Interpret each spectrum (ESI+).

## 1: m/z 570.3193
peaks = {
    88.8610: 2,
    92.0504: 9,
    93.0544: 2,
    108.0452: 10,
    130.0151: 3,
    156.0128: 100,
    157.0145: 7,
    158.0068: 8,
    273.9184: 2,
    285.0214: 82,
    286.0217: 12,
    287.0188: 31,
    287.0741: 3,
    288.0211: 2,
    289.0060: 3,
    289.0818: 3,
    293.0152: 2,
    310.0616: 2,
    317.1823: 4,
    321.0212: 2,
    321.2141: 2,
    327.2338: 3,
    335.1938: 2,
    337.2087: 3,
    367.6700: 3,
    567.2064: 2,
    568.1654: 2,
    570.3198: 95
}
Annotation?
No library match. Tentative formulas, best first: C29H49NO8P+ 0.10. RT 200 s.

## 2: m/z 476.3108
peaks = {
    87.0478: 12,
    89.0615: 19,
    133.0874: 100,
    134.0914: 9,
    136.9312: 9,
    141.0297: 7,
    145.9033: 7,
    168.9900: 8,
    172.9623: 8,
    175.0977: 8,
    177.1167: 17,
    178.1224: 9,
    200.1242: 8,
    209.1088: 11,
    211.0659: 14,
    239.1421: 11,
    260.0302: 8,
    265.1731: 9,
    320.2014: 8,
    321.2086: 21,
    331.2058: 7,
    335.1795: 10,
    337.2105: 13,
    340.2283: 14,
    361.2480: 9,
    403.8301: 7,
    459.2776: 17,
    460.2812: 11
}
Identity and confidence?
[M+NH4]+ of C20H42O11, probably decaethylene glycol, OCCOCCOCCOCCOCCOCCOCCOCCOCCOCCO. RT 186 s.
Assigned peaks: 89.0615: C4H9O2+; 133.0874: C6H13O3+; 175.0977: C8H15O4+; 178.1224: C11H16NO+; 239.1421: C17H19O+; 459.2776: C20H43O11+ (NH3 lost)
Structure candidates for C20H42O11 [M+NH4]+, most likely first: decaethylene glycol, OCCOCCOCCOCCOCCOCCOCCOCCOCCOCCO 0.83; none of these 0.17

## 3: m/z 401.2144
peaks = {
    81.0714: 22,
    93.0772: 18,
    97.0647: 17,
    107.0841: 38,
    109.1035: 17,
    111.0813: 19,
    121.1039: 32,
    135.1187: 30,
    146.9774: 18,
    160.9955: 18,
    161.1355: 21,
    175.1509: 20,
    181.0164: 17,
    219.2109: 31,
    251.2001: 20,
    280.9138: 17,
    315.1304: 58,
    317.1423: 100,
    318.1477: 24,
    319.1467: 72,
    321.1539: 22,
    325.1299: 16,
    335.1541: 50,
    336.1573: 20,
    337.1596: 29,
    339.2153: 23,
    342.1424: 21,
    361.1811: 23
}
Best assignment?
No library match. No formula scored well. Losses from the precursor: C3H9N to 342.1424. Low-mass fragments fit 135.1187 C10H15+, 81.0714 C6H9+. RT 122 s.

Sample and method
Acquired on: maXis
Run type: blank
Data set: Cave Bacteria Metabolic Profiling
